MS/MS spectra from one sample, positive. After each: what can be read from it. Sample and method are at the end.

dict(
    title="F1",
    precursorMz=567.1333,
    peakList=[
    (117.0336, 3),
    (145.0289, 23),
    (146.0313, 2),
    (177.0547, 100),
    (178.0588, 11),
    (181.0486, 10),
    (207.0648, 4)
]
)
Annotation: Best ion formula, uncertain: C25H27O15+. Confidence 0.66. RT 3.7 min.
Peak formulas, by exact mass: 145.0289 = C9H5O2+ | 177.0547 = C10H9O3+ | 181.0486 = C9H9O4+ | 207.0648 = C11H11O4+
Possible structures for C25H26O15 [M+H]+ (probability): 13% COc1cc(C=CC(=O)OC(C(=O)O)C(O)C(O)C(OC(=O)c2cc(OC)c(O)c(OC)c2)C(=O)O)ccc1O (in silico) | 87% other

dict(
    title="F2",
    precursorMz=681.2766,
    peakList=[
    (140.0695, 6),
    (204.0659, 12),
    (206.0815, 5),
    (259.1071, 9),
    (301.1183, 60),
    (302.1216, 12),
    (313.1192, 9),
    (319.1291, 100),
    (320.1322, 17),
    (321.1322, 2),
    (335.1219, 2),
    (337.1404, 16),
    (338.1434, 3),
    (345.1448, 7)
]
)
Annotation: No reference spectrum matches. Candidate ion formulas, none certain: C34H41N4O11+ (score 0.12, explains 100%). RT 3.7 min.

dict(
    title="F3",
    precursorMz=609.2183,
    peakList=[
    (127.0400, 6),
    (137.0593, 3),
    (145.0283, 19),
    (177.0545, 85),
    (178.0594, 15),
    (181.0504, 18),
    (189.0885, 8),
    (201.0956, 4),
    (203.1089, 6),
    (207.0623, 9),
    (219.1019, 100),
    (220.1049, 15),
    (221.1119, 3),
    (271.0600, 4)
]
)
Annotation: [M+H]+ of C29H36O14; a weak lead is COc1ccc(C2CC(=O)c3c(O)cc(OC4OC(COC5OC(C)C(O)C(O)C5O)C(O)C(C)C4O)cc3O2)cc1O or something close to it. Likely class: Flavonoids. This scan alone may not settle the call. Confidence 0.51. RT 4.0 min.
Peak formulas, by exact mass: 145.0283 = C9H5O2+ | 177.0545 = C10H9O3+ | 181.0504 = C9H9O4+ | 219.1019 = C13H15O3+ | 271.0600 = C15H11O5+

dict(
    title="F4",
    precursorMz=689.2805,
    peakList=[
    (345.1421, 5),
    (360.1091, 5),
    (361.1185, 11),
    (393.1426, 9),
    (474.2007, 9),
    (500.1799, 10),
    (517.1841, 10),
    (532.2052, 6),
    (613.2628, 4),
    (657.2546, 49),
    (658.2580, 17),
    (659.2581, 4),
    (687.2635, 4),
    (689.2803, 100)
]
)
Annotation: Best ion formula, uncertain: C34H42N4NaO10+. Confidence 0.66. RT 4.1 min.
Peak formulas, by exact mass: 657.2546 = C33H38N4NaO9+ loss of CH4O | 689.2803 = C34H42N4NaO10+ (precursor)

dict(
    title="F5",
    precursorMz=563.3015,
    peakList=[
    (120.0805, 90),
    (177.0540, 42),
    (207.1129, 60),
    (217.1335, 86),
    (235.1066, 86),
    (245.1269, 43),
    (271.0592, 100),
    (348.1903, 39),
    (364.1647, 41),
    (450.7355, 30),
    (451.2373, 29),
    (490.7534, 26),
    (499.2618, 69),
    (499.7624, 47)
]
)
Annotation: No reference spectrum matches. No confident formula. Small ions: 120.0805 C8H10N+. RT 4.2 min.

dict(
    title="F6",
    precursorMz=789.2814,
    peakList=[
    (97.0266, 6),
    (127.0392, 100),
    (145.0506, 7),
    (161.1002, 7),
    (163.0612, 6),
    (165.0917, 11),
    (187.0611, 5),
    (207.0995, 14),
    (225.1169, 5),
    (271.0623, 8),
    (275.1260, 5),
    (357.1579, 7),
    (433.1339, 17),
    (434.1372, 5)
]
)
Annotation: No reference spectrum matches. No confident formula. Small ions: 165.0917 C10H13O2+, 127.0392 C6H7O3+. RT 4.2 min.

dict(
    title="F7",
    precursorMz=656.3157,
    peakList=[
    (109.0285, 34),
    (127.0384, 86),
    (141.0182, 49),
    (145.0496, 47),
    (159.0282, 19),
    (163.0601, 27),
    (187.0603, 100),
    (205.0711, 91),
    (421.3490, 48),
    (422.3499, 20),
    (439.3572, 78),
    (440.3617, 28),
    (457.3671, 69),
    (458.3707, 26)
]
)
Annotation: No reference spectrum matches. No confident formula. Small ions: 109.0285 C6H5O2+. RT 4.5 min.

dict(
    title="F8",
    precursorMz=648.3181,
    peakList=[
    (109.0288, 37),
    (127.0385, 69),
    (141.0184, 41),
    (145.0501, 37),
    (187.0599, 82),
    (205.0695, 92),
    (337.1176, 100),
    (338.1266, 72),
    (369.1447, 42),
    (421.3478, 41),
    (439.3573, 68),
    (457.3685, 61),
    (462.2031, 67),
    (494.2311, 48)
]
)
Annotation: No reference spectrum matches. No confident formula. Small ions: 109.0288 C6H5O2+. RT 4.6 min.

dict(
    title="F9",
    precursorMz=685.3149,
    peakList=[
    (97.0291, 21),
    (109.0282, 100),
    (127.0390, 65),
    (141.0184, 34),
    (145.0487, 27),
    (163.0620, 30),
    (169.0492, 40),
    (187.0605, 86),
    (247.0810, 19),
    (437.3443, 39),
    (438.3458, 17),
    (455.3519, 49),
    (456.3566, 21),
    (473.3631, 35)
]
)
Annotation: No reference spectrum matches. No confident formula. Small ions: 127.0390 C6H7O3+, 97.0291 C5H5O2+. RT 4.6 min.

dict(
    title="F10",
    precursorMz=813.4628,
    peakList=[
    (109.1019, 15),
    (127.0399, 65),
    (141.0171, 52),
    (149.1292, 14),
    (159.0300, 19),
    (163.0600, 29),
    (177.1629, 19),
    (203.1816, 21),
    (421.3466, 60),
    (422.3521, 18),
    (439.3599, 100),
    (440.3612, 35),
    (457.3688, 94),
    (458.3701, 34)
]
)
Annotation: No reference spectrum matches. No confident formula. Small ions: 109.1019 C8H13+. RT 4.7 min.

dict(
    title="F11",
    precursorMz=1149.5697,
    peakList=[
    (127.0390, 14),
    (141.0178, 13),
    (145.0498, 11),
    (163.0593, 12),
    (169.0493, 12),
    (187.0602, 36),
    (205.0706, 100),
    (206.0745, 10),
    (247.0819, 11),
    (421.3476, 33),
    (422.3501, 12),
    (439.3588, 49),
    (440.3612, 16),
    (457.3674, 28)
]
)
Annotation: [M+H]+ of C55H88O25; a weak lead is CC(=O)OC1C(OC2OC(C)C(O)C(O)C2O)C(C)(C)CC2C3=CCC4C5(C)CCC(OC6OC(C(=O)O)C(O)C(OC7OC(CO)C(O)C7O)C6OC6OC(CO)C(O)C(O)C6O)C(C)(C)C5CCC4(C)C3(C)CC(O)C21CO or something close to it. Confidence 0.51. RT 4.7 min.
Peak formulas, by exact mass: 127.0390 = C6H7O3+ | 141.0178 = C6H5O4+ | 145.0498 = C6H9O4+ | 163.0593 = C6H11O5+ | 169.0493 = C8H9O4+ | 187.0602 = C8H11O5+ | 205.0706 = C8H13O6+ | 247.0819 = C10H15O7+ | 421.3476 = C30H45O+ | 439.3588 = C30H47O2+ | 457.3674 = C30H49O3+

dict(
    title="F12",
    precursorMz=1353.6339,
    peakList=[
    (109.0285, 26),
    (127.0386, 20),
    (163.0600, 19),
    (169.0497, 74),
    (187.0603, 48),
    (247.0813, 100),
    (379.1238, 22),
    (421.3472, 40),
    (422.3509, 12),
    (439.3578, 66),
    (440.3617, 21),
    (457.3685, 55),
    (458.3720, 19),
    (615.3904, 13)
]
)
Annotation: Likely formula C63H100O31 ([M+H]+, ion C63H101O31+). Likely class: Organooxygen compounds. Confidence 0.89. RT 4.8 min.
Peak formulas, by exact mass: 109.0285 = C6H5O2+ | 127.0386 = C6H7O3+ | 163.0600 = C6H11O5+ | 169.0497 = C8H9O4+ | 187.0603 = C8H11O5+ | 247.0813 = C10H15O7+ | 379.1238 = C15H23O11+ | 421.3472 = C30H45O+ | 439.3578 = C30H47O2+ | 457.3685 = C30H49O3+
Possible structures for C63H100O31 [M+H]+ (probability): 7% CC(=O)OCC1OC(OC2C(O)COC(OC3C(O)C(C)(C)CC4C5=CCC6C7(C)CCC(OC8OC(C(=O)O)C(O)C(O)C8OC8OC(CO)C(O)C(O)C8OC8OC(CO)C(O)C(O)C8O)C(C)(CO)C7CCC6(C)C5(C)CCC43C)C2O)C(O)C(O)C1OC(C)=O (in silico) | 5% CC(=O)OCC1OC(OC2C(O)COC(OC3C(O)C(C)(C)CC4C5=CCC6C7(C)CCC(OC8OC(C(=O)O)C(O)C(O)C8OC8OC(CO)C(O)C(O)C8OC8OC(CO)C(O)C(O)C8O)C(C)(CO)C7CCC6(C)C5(C)CCC43C)C2O)C(O)C(OC(C)=O)C1O (in silico) | 88% other

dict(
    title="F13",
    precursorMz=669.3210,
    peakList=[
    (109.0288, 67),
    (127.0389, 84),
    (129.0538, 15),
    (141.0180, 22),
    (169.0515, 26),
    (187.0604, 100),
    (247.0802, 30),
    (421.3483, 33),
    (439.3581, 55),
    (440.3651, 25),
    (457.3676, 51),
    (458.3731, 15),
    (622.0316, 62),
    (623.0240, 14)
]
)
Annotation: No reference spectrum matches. No confident formula. Small ions: 127.0389 C6H7O3+, 109.0288 C6H5O2+. RT 4.8 min.

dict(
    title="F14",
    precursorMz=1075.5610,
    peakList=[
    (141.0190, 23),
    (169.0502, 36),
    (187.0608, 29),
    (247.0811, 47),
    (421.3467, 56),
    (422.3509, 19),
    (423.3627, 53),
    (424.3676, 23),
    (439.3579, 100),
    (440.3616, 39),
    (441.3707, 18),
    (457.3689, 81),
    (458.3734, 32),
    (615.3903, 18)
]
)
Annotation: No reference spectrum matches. No confident formula. Small ions: 141.0190 C6H5O4+. RT 4.9 min.

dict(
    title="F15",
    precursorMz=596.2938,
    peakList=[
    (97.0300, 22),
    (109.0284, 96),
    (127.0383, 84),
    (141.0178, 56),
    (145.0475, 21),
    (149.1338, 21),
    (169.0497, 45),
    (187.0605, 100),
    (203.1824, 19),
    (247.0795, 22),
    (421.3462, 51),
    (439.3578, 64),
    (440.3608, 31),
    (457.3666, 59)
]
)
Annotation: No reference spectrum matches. No confident formula. Small ions: 109.0284 C6H5O2+. RT 4.9 min.

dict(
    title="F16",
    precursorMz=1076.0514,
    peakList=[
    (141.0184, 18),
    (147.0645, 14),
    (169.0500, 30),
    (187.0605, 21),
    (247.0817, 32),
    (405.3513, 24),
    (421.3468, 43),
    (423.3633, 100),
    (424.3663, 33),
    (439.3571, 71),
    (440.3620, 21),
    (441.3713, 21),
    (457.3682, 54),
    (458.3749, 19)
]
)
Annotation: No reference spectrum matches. No confident formula. RT 5.0 min.

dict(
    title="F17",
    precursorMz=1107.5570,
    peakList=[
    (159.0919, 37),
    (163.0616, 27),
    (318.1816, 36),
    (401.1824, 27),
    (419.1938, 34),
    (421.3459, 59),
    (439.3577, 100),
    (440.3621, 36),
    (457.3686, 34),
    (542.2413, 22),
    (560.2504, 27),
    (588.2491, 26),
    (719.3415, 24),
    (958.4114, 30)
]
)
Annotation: Composition C53H87O24+; not identified further. This scan alone may not settle the call. RT 5.0 min.

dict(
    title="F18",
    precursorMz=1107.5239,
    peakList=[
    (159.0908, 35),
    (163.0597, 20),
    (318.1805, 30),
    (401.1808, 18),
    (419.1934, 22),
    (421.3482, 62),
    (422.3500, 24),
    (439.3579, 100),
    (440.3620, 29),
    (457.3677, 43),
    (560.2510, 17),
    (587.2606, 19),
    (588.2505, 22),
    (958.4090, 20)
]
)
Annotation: [M+Na]+ of C50H84O25; a weak lead is Capsianoside ii, C=CC(C)(CCC=C(C)CCC=C(C)CCC=C(C)COC1OC(C)C(O)C(OC2OC(COC3OC(C)C(O)C(O)C3O)C(O)C(O)C2O)C1O)OC1OC(CO)C(O)C(O)C1OC1OC(CO)C(O)C(O)C1O or something close to it. Likely class: Prenol lipids. Another ion of the same compound would help confirm this. Confidence 0.70. RT 5.0 min.
Peak formulas, by exact mass: 163.0597 = C6H11O5+ | 318.1805 = C17H27NaO4+• | 401.1808 = C19H29O9+ | 419.1934 = C19H31O10+ | 421.3482 = C30H45O+ | 439.3579 = C30H47O2+ | 457.3677 = C30H49O3+

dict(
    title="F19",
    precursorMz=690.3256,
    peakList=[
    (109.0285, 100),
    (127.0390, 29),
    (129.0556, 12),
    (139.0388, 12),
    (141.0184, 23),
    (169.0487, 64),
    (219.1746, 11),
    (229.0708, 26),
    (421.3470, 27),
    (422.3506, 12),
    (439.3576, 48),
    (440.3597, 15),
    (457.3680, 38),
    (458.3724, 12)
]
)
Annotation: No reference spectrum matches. No confident formula. Small ions: 141.0184 C6H5O4+, 127.0390 C6H7O3+, 109.0285 C6H5O2+. RT 5.1 min.

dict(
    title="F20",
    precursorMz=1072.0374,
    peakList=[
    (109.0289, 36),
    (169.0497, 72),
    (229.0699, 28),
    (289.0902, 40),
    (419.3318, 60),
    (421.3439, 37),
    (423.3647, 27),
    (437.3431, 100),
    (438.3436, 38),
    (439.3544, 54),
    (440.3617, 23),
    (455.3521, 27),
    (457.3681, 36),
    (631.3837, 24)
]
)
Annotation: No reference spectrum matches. No confident formula. Small ions: 109.0289 C6H5O2+. RT 5.3 min.

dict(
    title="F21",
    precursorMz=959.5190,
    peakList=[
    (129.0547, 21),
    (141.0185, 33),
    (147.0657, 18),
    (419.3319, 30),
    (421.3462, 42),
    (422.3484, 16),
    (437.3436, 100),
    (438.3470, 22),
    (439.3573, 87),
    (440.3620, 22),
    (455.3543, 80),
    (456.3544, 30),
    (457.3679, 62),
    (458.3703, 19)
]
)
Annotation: [M+H]+ of C48H78O19; a weak lead is CC1OC(OC2C(OC3C(OC4CCC5(C)C(CCC6(C)C5CC=C5C7CC(C)(CO)CC(O)C7(C)CCC56C)C4(C)CO)OC(C(=O)O)C(O)C3O)OC(CO)C(O)C2O)C(O)C(O)C1O or something close to it. Confidence 0.52. RT 5.3 min.
Peak formulas, by exact mass: 129.0547 = C6H9O3+ | 141.0185 = C6H5O4+ | 147.0657 = C6H11O4+ | 419.3319 = C30H43O+ | 421.3462 = C30H45O+ | 437.3436 = C30H45O2+ | 439.3573 = C30H47O2+ | 455.3543 = C30H47O3+ | 457.3679 = C30H49O3+
Possible structures for C48H78O19 [M+H]+ (probability): 13% CC1OC(OC2C(OC3C(OC4CCC5(C)C(CCC6(C)C5CC=C5C7CC(C)(CO)CC(O)C7(C)CCC56C)C4(C)CO)OC(C(=O)O)C(O)C3O)OC(CO)C(O)C2O)C(O)C(O)C1O | 12% soyasaponin A3, CC1OC(OC2C(OC3C(OC4CCC5(C)C(CCC6(C)C5CC=C5C7CC(C)(C)C(O)C(O)C7(C)CCC56C)C4(C)CO)OC(C(=O)O)C(O)C3O)OC(CO)C(O)C2O)C(O)C(O)C1O | 75% other

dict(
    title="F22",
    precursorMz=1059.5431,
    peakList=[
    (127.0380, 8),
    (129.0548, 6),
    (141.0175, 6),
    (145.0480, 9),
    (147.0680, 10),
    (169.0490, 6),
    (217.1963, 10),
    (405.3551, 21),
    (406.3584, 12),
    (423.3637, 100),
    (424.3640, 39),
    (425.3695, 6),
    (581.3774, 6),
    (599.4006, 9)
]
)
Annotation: Likely formula C52H82O22 ([M+H]+, ion C52H83O22+). This scan alone may not settle the call. Confidence 0.79. RT 5.3 min.
Peak formulas, by exact mass: 127.0380 = C6H7O3+ | 129.0548 = C6H9O3+ | 141.0175 = C6H5O4+ | 169.0490 = C8H9O4+ | 406.3584 = C30H46+• | 423.3637 = C30H47O+ | 599.4006 = C29H59O12+

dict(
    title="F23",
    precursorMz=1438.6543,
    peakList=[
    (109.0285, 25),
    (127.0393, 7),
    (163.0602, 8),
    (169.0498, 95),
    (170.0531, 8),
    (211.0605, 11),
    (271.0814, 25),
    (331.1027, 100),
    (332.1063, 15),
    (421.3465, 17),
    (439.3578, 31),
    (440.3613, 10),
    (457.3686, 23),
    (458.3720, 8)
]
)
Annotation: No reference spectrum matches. No confident formula. Small ions: 127.0393 C6H7O3+, 109.0285 C6H5O2+. RT 5.4 min.

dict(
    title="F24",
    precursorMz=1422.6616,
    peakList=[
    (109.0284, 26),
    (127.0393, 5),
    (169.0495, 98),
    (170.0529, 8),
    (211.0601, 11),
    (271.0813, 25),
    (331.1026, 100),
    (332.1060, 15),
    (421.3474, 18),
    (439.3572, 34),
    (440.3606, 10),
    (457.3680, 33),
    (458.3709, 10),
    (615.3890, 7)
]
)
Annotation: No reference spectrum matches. No confident formula. Small ions: 127.0393 C6H7O3+, 109.0284 C6H5O2+. RT 5.4 min.

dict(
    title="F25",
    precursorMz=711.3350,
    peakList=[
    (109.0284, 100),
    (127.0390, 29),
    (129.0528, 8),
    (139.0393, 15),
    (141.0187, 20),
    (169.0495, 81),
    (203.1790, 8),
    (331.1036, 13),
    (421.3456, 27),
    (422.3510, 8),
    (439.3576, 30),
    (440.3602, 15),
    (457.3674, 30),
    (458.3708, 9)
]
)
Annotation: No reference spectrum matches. No confident formula. Small ions: 141.0187 C6H5O4+, 139.0393 C7H7O3+, 127.0390 C6H7O3+, 109.0284 C6H5O2+. RT 5.4 min.

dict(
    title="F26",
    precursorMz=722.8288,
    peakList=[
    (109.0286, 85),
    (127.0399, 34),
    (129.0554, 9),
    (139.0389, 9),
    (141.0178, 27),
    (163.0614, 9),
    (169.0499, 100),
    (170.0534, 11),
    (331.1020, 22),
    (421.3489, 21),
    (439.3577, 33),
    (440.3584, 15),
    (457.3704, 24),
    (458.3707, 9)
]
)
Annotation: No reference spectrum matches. No confident formula. Small ions: 139.0389 C7H7O3+, 129.0554 C6H9O3+, 109.0286 C6H5O2+. RT 5.4 min.

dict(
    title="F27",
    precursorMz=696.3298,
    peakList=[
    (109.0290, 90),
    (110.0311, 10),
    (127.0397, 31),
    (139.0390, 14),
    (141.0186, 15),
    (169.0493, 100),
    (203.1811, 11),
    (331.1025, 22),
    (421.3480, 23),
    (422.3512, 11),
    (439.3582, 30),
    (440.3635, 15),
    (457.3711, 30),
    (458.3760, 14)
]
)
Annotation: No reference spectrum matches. No confident formula. Small ions: 141.0186 C6H5O4+, 139.0390 C7H7O3+, 127.0397 C6H7O3+, 109.0290 C6H5O2+. RT 5.5 min.

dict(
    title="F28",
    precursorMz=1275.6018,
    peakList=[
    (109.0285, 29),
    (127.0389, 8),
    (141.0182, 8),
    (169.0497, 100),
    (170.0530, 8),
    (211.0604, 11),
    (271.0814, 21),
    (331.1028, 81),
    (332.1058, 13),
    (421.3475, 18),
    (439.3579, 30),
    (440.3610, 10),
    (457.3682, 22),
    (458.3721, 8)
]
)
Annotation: Likely Soyasaponin Af, CC(=O)OCC1OC(OC2C(O)COC(OC3C(O)C(C)(C)CC4C5=CCC6C7(C)CCC(OC8OC(C(=O)O)C(O)C(O)C8OC8OC(CO)C(O)C(O)C8O)C(C)(CO)C7CCC6(C)C5(C)CCC43C)C2O)C(OC(C)=O)C(OC(C)=O)C1OC(C)=O or a close isomer (C61H94O28, [M+H]+). Likely class: Organooxygen compounds. Confidence 0.78. RT 5.6 min.
Peak formulas, by exact mass: 109.0285 = C6H5O2+ | 127.0389 = C6H7O3+ | 141.0182 = C6H5O4+ | 169.0497 = C8H9O4+ | 211.0604 = C10H11O5+ | 271.0814 = C12H15O7+ | 331.1028 = C14H19O9+ | 421.3475 = C30H45O+ | 439.3579 = C30H47O2+ | 457.3682 = C30H49O3+
Possible structures for C61H94O28 [M+H]+ (probability): 78% Soyasaponin Af, CC(=O)OCC1OC(OC2C(O)COC(OC3C(O)C(C)(C)CC4C5=CCC6C7(C)CCC(OC8OC(C(=O)O)C(O)C(O)C8OC8OC(CO)C(O)C(O)C8O)C(C)(CO)C7CCC6(C)C5(C)CCC43C)C2O)C(OC(C)=O)C(OC(C)=O)C1OC(C)=O | 22% other

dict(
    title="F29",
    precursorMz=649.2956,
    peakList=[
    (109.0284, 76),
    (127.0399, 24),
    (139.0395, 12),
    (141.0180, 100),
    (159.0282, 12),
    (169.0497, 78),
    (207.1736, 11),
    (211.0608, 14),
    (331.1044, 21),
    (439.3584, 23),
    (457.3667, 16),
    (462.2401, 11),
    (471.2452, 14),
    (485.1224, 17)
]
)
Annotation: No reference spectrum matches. Candidate ion formulas, none certain: C30H46N2NaO12+ (score 0.11, explains 82%). Small ions: 139.0395 C7H7O3+, 109.0284 C6H5O2+. RT 5.6 min.

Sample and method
Source given for the study: food metagenome
MS platform: maXis
Method: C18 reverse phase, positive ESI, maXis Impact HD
Material: food
Extract: ethanol-water
Dataset: GFOP - Food - Plate1-26;28
MassIVE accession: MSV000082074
